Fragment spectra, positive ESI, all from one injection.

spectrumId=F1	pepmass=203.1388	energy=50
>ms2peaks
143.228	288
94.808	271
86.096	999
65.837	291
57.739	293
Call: Composition C9H19N2O3+; not identified further. This scan alone may not settle the call. Much of the strong signal is not assigned to this ion. Retention 520 s.

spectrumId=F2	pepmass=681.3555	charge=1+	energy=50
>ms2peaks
553.304	999
456.246	782 [C20H34N5O7+]
155.081	816 [C7H11N2O2+]
127.087	875 [C6H11N2O+]
Call: C30H49N8O10+; most likely C30H48N8O10 as [M+H]+. No structure assigned. Another ion of the same compound would help confirm this. Retention 520 s.

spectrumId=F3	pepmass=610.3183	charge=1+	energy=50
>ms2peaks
228.432	122
228.404	175
155.081	88 [C7H11N2O2+]
127.087	320 [C6H11N2O+]
97.390	72
92.205	74
75.194	69
70.065	999 [C4H8N+]
Call: Ion formula probably C27H44N7O9+. Retention 521 s.

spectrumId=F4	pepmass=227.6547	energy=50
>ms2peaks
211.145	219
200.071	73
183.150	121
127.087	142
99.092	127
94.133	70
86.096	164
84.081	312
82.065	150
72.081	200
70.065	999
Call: Formula: undetermined. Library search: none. Retention 522 s.

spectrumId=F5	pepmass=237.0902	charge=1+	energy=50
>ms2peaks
186.098	32
150.058	344 [C5H12NO2S+ (C3H5NO2 lost)]
143.082	152 [C6H11N2O2+ (C2H6O2S lost)]
133.032	217 [C5H9O2S+ (C3H8N2O2 lost)]
120.080	40
110.071	68
104.053	322 [C4H10NS+ (C4H7NO4 lost)]
102.055	69 [C4H8NO2+ (C4H9NO2S lost)]
87.027	33
74.060	45 [C3H8NO+ (C5H9NO3S lost)]
61.011	186 [C2H5S+ (C6H12N2O4 lost)]
60.044	999 [C2H6NO+ (C6H11NO3S lost)]
56.049	261 [C3H6N+ (C5H11NO4S lost)]
Call: [M+H]+ of C8H16N2O4S; a weak lead is Serylmethionine, CSCCC(NC(=O)C(N)CO)C(=O)O or something close to it. Class: Carboxylic acids and derivatives. Retention 523 s.
Structure candidates for C8H16N2O4S [M+H]+, most likely first: Serylmethionine, CSCCC(NC(=O)C(N)CO)C(=O)O (0.65); not listed (0.35)

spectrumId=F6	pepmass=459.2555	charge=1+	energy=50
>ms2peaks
415.264	151
302.184	204
280.022	131
258.156	461 [C10H20N5O3+]
241.131	189 [C12H19NO4+•]
197.103	216 [C8H13N4O2+]
175.119	158 [C6H15N4O2+]
158.093	176
112.086	170 [C5H10N3+]
86.097	321 [C5H12N+]
84.081	521 [C5H10N+]
70.065	999 [C4H8N+]
Call: Ion formula probably C19H35N6O7+. This spectrum alone may not be enough to confirm it. Retention 523 s.

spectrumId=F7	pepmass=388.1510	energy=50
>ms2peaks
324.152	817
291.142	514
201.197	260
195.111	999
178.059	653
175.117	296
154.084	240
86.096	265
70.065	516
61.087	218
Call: Small ions: 86.096 C5H12N+, 70.065 C4H8N+. Commonly read as 86.096 (leucine or isoleucine immonium), 70.065 (proline immonium), though other structures fit. Formula: undetermined. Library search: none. The spectrum may be mixed. Retention 523 s.

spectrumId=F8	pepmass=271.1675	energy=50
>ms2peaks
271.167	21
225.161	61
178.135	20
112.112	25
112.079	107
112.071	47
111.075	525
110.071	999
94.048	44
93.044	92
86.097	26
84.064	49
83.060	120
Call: Small ions: 110.071 C5H8N3+, 93.044 C5H5N2+, 83.060 C4H7N2+. Commonly read as 110.071 (histidine immonium), though other structures fit. Formula: undetermined. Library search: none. The spectrum may be mixed. Retention 523 s.

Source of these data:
Organism or sample type: Escherichia coli
MS platform: Thermo Orbitrap Exploris 240
Run details: dose: 4x MIC; time: 0 h; strain: clinical isolate; material: culture supernatant
Study: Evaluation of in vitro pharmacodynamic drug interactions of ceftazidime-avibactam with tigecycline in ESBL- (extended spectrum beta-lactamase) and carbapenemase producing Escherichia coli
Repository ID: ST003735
